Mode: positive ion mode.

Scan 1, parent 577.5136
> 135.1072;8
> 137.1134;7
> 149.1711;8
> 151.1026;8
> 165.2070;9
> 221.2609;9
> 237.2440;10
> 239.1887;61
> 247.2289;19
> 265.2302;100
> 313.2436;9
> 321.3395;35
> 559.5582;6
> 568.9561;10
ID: The ion is C37H69O4+. A better scan would help confirm this. RT = 5071 s

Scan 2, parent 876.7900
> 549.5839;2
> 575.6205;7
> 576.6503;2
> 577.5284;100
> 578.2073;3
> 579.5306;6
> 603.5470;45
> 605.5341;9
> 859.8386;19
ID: Best ion formula, uncertain: C55H106NO6+. A better scan would help confirm this. RT = 5045 s

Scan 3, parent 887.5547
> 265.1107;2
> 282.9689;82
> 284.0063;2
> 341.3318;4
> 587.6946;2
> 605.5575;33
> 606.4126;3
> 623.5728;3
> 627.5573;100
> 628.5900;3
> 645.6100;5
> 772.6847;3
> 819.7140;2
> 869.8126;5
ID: A weak lead: PI 38:4, C47H83O13P, [M+H]+. A better scan would help confirm this. Estimated probability 0.66. RT = 5052 s.
Annotated peaks: m/z 605.5575 C36H78O4P+

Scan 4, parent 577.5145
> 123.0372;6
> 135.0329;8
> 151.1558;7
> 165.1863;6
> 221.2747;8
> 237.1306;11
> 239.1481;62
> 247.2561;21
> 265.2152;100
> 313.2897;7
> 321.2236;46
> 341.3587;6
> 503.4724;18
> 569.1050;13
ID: Best ion formula, uncertain: C37H69O4+. RT = 5136 s

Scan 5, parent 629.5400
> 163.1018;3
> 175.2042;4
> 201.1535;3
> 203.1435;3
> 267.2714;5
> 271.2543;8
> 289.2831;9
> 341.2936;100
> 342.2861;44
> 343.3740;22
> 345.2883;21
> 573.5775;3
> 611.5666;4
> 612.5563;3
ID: Tentative formulas, best first: C36H73N2O6+, score 0.12. RT = 5040 s

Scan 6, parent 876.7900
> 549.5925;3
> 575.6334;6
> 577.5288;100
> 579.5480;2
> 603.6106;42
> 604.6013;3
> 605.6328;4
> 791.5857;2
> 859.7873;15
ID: Best ion formula, uncertain: C55H106NO6+. A better scan would help confirm this. RT = 5110 s

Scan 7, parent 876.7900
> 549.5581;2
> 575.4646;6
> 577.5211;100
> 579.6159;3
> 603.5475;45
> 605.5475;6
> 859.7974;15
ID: Best ion formula, uncertain: C55H106NO6+. A better scan would help confirm this. RT = 4980 s

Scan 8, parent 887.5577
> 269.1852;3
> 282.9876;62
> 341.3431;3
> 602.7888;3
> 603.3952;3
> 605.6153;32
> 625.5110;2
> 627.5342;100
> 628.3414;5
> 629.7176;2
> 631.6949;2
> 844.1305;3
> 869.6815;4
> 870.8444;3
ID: Best ion formula, uncertain: C47H84O13P+. A better scan would help confirm this. RT = 5117 s

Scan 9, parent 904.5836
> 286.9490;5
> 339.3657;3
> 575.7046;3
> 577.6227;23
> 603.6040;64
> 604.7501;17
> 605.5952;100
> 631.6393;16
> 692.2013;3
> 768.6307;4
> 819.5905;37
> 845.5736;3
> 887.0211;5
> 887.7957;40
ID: Best ion formula, uncertain: C47H87NO13P+. Estimated probability 0.58. RT = 4977 s.
Annotated peaks: m/z 768.6307 C45H86NO8+ | m/z 605.5952 C44H77+ | m/z 603.6040 C41H79O2+ | m/z 577.6227 C40H81O+

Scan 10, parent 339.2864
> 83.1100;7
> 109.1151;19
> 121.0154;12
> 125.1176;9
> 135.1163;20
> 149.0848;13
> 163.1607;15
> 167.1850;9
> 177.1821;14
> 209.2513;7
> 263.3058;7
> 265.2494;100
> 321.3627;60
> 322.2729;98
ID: Best ion formula, uncertain: C21H39O3+. Much of the strong signal is not assigned to this ion. RT = 5023 s

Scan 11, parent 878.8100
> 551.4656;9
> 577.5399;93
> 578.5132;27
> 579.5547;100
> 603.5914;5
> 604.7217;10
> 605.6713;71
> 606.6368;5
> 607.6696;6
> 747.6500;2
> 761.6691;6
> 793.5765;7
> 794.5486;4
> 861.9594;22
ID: The ion is C55H108NO6+. A better scan would help confirm this. Estimated probability 0.96. RT = 5089 s.
Annotated peaks: m/z 607.6696 C42H87O+ | m/z 551.4656 C34H63O5+

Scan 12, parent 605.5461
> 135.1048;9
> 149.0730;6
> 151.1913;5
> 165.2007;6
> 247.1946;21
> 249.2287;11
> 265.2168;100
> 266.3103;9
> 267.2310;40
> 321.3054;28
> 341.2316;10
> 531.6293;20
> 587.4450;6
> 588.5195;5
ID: The ion is C39H73O4+. A better scan would help confirm this. RT = 5082 s

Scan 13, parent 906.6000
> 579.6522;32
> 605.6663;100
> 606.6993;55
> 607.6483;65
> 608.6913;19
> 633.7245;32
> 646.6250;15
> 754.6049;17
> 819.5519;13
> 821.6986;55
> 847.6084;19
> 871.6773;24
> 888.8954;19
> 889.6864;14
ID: Best ion formula, uncertain: C47H89NO13P+. RT = 5079 s

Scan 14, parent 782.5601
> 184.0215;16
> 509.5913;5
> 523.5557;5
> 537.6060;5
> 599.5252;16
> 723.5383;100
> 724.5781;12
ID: Best ion formula, uncertain: C44H81NO8P+. A better scan would help confirm this. RT = 5077 s

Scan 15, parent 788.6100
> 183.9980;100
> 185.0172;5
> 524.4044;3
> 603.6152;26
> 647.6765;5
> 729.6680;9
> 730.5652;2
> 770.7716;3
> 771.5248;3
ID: Best ion formula, uncertain: C44H87NO8P+. Much of the strong signal is not assigned to this ion. RT = 5009 s

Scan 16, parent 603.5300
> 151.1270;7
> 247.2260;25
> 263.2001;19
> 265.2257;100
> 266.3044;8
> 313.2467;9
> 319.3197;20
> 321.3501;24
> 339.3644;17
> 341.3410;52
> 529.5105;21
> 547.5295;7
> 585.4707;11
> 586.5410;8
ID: Best ion formula, uncertain: C39H71O4+. RT = 5097 s

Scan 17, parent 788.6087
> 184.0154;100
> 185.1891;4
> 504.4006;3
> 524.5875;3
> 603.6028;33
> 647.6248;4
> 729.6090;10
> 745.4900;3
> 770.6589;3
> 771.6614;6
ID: C44H87NO8P+; most likely C44H86NO8P as [M+H]+. No structure assigned. Class: Glycerophospholipids. A better scan would help confirm this. Estimated probability 0.75. RT = 5138 s.
Annotated peaks: m/z 729.6090 C43H86O6P+ (CHNO2 lost) | m/z 603.6028 C41H79O2+ | m/z 185.1891 C12H25O+ | m/z 184.0154 C7H7NO3P+

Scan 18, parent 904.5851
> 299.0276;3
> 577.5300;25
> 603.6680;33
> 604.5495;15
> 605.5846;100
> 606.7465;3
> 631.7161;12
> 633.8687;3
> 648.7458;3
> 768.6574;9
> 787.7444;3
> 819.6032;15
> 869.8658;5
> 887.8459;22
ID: A weak lead: PI 38:4, C47H83O13P, [M+NH4]+. Estimated probability 0.58. RT = 5042 s.
Annotated peaks: m/z 605.5846 C40H77O3+ | m/z 604.5495 C35H74NO6+

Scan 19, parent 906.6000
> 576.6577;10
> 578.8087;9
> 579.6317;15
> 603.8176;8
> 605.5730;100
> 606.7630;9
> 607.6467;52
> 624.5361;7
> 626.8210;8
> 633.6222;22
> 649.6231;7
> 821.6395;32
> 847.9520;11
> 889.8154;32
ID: A weak lead: PI 38:3, C47H85O13P, [M+NH4]+. RT = 4993 s

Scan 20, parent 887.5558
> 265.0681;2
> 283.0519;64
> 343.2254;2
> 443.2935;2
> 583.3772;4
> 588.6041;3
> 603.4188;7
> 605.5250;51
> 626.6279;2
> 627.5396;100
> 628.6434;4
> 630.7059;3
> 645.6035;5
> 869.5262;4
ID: Best ion formula, uncertain: C47H84O13P+. A better scan would help confirm this. Estimated probability 0.69. RT = 4988 s

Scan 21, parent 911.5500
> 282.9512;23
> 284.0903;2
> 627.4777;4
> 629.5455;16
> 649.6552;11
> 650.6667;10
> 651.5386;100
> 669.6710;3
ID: A weak lead: PI 38:3, C47H85O13P, [M+Na]+. Estimated probability 0.52. RT = 5000 s

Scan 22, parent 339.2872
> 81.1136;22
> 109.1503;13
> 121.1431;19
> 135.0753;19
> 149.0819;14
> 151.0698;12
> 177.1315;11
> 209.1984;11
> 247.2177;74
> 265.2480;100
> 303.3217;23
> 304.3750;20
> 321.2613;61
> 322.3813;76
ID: Best ion formula, uncertain: C21H39O3+. A better scan would help confirm this. Much of the strong signal is not assigned to this ion. RT = 5088 s

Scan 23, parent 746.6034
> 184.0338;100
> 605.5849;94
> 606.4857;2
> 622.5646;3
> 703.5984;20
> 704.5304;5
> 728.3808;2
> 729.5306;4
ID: Precursor loses HNCO to 703.5984, C2H8NO4P to 605.5849. RT = 4991 s

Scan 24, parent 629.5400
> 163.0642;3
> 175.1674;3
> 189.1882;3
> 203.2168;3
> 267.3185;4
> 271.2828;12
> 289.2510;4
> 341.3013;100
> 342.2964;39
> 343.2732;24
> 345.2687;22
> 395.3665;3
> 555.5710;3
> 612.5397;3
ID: Tentative formulas, best first: C36H73N2O6+, score 0.13. RT = 4975 s

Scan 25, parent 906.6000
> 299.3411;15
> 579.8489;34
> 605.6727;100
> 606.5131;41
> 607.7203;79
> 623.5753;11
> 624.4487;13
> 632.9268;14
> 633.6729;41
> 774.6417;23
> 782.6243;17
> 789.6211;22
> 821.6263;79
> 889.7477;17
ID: Best ion formula, uncertain: C47H89NO13P+. RT = 5144 s

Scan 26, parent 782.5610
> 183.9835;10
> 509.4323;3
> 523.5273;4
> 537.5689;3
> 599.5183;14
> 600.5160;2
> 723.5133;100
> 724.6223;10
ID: A weak lead: PC O-34:2;O, C42H82NO8P, [M+Na]+. A better scan would help confirm this. Estimated probability 0.67. RT = 5011 s

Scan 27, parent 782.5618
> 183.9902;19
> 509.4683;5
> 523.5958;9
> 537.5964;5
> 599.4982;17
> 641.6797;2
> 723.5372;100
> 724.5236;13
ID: Best ion formula, uncertain: C44H81NO8P+. A better scan would help confirm this. RT = 5141 s

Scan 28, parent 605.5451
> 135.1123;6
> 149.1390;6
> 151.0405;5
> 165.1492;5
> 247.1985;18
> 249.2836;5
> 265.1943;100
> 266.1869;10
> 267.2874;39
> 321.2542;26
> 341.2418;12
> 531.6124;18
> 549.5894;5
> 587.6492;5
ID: Best ion formula, uncertain: C39H73O4+. A better scan would help confirm this. Estimated probability 0.75. RT = 5017 s.
Annotated peaks: m/z 321.2542 C24H33+ | m/z 266.1869 C16H26O3+• | m/z 265.1943 C20H25+

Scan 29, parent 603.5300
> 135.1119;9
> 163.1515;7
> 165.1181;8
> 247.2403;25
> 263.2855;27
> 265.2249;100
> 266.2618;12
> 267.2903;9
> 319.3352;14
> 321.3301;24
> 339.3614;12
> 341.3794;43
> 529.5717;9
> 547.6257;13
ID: Best ion formula, uncertain: C39H71O4+. RT = 5031 s

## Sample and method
Organism: Homo sapiens
MS platform: LTQ Orbitrap Velos
Preparation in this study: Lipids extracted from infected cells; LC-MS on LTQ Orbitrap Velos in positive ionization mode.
Dose: MOI 5
Method: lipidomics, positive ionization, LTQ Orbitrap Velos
Treatment: icSARS-CoV delta ORF6 mutant infection
Material: cells
Time: 12 h post-infection
Strain: 2B4
Data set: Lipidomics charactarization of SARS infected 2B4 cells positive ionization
Tags: proteomics
